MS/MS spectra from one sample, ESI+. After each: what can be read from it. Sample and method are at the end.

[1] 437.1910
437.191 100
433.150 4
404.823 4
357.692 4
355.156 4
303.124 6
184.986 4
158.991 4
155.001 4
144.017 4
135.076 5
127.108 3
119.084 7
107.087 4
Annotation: Ion formula probably C24H30NaO6+. This ion alone may not settle the call. Eluted at 5.2 min.

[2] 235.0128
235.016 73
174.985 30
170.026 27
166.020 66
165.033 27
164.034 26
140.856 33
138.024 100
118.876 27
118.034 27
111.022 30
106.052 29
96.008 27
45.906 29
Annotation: [M+H]+ of C8H5F3N2OS; best candidate, uncertain: Riluzole, Nc1nc2ccc(OC(F)(F)F)cc2s1. Eluted at 5.3 min.

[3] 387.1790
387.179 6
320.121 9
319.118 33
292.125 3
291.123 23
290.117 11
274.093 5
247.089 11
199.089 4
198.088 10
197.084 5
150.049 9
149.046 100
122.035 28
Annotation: Reads as siloxane background ion. Estimated probability 0.95. Eluted at 5.4 min.

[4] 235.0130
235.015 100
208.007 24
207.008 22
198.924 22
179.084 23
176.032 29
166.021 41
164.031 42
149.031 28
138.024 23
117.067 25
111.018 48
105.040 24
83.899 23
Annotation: [M+H]+ of C8H5F3N2OS; best candidate, uncertain: Riluzole, Nc1nc2ccc(OC(F)(F)F)cc2s1. Eluted at 5.4 min.

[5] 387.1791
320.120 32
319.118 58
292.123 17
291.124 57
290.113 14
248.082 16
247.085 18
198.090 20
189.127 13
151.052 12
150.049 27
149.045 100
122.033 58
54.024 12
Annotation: Reads as siloxane background ion. A better scan would help confirm this. Estimated probability 0.93. Eluted at 5.4 min.

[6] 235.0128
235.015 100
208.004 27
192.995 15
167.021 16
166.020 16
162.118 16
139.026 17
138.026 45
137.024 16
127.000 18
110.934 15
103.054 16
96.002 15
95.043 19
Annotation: [M+H]+ of C8H5F3N2OS; best candidate, uncertain: Riluzole, Nc1nc2ccc(OC(F)(F)F)cc2s1. Likely class: Benzothiazoles. Estimated probability 0.58. Eluted at 5.5 min.
Candidates for C8H5F3N2OS [M+H]+, with the chance of each: Riluzole, Nc1nc2ccc(OC(F)(F)F)cc2s1: 58%; 5-(trifluoromethoxy)-1,3-benzothiazol-2-amine, Nc1nc2cc(OC(F)(F)F)ccc2s1: 4%; something else: 38%
Peak assignments: 208.004 C7H5F3NOS+; 235.015 C8H6F3N2OS+ (precursor)

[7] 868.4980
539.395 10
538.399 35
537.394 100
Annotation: Ion formula probably C45H74NO15+. A better scan would help confirm this. Estimated probability 0.76. Eluted at 5.6 min.
Peak assignments: 539.395 C31H55O7+

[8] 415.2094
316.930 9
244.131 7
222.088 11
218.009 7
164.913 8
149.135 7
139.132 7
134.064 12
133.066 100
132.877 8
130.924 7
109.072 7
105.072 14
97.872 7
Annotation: Ion formula probably C24H31O6+. A better scan would help confirm this. Estimated probability 0.80. Eluted at 5.6 min.
Peak assignments: 133.066 C9H9O+

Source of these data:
Instrument: maXis
Study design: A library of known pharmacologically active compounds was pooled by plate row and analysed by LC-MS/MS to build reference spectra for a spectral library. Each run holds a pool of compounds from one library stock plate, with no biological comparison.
Sample: dose: 10 µM; extract: methanol; run type: standard
Dataset: NIH Pharmacologically Active Library
Repository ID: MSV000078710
